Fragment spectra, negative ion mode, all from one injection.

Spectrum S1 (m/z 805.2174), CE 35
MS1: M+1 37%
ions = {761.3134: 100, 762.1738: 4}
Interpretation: Ion formula probably C37H41O20-. This scan alone may not settle the call. Much of the strong signal is not assigned to this ion. Eluted at 3240 s.

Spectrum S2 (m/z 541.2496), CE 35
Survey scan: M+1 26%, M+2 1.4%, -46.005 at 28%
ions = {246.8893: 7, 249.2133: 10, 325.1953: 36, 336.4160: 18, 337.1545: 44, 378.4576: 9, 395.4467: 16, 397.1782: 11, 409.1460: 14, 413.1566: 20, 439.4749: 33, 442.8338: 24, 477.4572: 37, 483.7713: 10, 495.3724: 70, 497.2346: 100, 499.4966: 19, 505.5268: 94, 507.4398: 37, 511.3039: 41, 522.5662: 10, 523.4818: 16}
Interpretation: Composition C23H41O14-; not identified further. This scan alone may not settle the call. Much of the strong signal is not assigned to this ion. Eluted at 3245 s.

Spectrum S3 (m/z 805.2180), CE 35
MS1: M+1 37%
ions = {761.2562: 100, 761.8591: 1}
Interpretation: Ion formula probably C37H41O20-. This scan alone may not settle the call. Much of the strong signal is not assigned to this ion. Eluted at 3249 s.

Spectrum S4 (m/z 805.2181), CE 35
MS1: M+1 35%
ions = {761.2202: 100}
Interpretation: Ion formula probably C37H41O20-. This scan alone may not settle the call. Eluted at 3251 s.

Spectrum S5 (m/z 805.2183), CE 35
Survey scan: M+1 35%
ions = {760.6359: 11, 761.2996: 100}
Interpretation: Ion formula probably C37H41O20-. This scan alone may not settle the call. Much of the strong signal is not assigned to this ion. Eluted at 3255 s.

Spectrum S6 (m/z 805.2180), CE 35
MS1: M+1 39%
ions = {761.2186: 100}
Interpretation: Ion formula probably C37H41O20-. This scan alone may not settle the call. Eluted at 3257 s.

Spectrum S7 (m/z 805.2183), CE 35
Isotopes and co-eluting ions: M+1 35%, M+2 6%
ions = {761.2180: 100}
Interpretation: Ion formula probably C37H41O20-. This scan alone may not settle the call. Eluted at 3268 s.

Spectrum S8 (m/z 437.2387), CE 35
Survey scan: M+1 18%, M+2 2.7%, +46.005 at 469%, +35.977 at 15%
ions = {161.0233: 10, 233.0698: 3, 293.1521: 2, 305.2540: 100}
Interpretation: Ion formula probably C20H37O10-. This scan alone may not settle the call. Much of the strong signal is not assigned to this ion. Eluted at 3285 s.

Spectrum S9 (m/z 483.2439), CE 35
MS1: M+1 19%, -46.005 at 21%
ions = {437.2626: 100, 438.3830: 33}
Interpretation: Ion formula probably C21H39O12-. Another ion of the same compound would help confirm this. Much of the strong signal is not assigned to this ion. Eluted at 3285 s.

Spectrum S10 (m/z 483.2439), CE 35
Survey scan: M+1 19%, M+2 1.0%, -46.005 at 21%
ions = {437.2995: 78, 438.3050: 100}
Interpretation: Ion formula probably C21H39O12-. Another ion of the same compound would help confirm this. Much of the strong signal is not assigned to this ion. Eluted at 3287 s.

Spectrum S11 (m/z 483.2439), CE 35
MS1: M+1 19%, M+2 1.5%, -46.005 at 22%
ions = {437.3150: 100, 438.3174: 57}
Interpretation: Ion formula probably C21H39O12-. Another ion of the same compound would help confirm this. Much of the strong signal is not assigned to this ion. Eluted at 3289 s.

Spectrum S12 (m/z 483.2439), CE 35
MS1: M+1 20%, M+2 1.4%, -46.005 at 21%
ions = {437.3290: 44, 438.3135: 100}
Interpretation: Ion formula probably C21H39O12-. Another ion of the same compound would help confirm this. Much of the strong signal is not assigned to this ion. Eluted at 3291 s.

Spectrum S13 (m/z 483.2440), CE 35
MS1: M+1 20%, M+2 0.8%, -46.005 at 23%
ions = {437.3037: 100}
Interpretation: Ion formula probably C21H39O12-. Another ion of the same compound would help confirm this. Much of the strong signal is not assigned to this ion. Eluted at 3295 s.

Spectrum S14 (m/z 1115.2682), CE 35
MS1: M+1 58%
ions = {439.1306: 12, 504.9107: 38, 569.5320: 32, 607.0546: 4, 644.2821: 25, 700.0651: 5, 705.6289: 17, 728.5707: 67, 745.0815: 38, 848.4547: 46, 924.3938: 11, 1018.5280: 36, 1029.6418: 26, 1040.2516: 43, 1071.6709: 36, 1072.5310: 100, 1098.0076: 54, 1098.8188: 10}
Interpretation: Ion formula probably C54H51O26-. Another ion of the same compound would help confirm this. Much of the strong signal is not assigned to this ion. Eluted at 3308 s.

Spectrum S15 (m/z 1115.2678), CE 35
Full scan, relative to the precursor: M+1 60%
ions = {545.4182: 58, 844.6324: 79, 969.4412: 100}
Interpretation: Ion formula probably C54H51O26-. Another ion of the same compound would help confirm this. Much of the strong signal is not assigned to this ion. Eluted at 3317 s.

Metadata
Listed for the study as a whole: Petroselinum crispum, blank sample
Instrument: LTQ-FT (Thermo Fisher Scientific)
This injection: tissue: shoot; cultivar: Paramount; organism: Petroselinum crispum
Study: LC-MS analysis of parsley
